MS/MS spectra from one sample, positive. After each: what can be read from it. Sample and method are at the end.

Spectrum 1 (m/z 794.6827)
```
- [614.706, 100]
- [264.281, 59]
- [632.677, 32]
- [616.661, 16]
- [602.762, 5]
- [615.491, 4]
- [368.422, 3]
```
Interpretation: Composition C48H92NO7+; not identified further. A better scan would help confirm this. Retention 3702 s.

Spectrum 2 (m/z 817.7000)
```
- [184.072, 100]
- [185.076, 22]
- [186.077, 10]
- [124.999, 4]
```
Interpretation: Tentative composition C47H96N2O6P+. What was isolated is the M+2 isotope of that ion. Retention 3702 s.

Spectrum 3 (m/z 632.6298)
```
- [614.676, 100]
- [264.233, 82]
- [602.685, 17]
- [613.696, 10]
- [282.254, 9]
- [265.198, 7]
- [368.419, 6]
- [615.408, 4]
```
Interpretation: Composition C42H82NO2+; not identified further. A better scan would help confirm this. Some main peaks are unassigned, so the spectrum may be mixed. Retention 3706 s.

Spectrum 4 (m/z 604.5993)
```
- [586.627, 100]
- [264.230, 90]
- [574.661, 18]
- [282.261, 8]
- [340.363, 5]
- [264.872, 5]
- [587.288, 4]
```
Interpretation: Composition C40H78NO2+; not identified further. A better scan would help confirm this. Some main peaks are unassigned, so the spectrum may be mixed. Retention 3720 s.

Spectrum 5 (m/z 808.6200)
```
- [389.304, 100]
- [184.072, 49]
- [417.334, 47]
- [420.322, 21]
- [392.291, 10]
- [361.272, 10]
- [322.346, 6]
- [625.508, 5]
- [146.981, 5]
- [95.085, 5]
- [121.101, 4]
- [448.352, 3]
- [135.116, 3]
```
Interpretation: Tentative composition C47H87NO7P+. A better scan would help confirm this. Retention 3728 s.
Peak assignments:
420.322 C22H47NO4P+
417.334 C27H45O3+
392.291 C20H43NO4P+
389.304 C25H41O3+
361.272 C23H37O3+
322.346 C22H44N+
184.072 C5H15NO4P+
121.101 C9H13+
95.085 C7H11+

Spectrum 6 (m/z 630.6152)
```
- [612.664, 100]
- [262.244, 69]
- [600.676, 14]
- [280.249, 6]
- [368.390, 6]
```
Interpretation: Composition C42H80NO2+; not identified further. A better scan would help confirm this. Some main peaks are unassigned, so the spectrum may be mixed. Retention 3775 s.

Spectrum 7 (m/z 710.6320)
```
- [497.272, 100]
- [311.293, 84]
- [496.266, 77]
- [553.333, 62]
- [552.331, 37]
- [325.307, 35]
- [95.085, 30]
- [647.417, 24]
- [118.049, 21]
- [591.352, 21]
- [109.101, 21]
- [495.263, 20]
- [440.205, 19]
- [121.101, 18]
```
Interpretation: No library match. No formula scored well. Small ions: 121.101 C9H13+, 118.049 C4H8NO3+, 109.101 C8H13+, 95.085 C7H11+. Retention 3788 s.

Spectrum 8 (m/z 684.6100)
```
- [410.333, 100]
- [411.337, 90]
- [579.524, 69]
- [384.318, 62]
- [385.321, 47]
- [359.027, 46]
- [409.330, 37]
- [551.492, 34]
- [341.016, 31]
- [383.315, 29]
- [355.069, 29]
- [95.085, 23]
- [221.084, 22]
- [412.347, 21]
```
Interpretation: Tentative composition C41H82NO6+. Retention 3789 s.

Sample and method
Source: Mus musculus
Instrument: LTQ Orbitrap Velos
Material: lung
Time: 4 days
Method: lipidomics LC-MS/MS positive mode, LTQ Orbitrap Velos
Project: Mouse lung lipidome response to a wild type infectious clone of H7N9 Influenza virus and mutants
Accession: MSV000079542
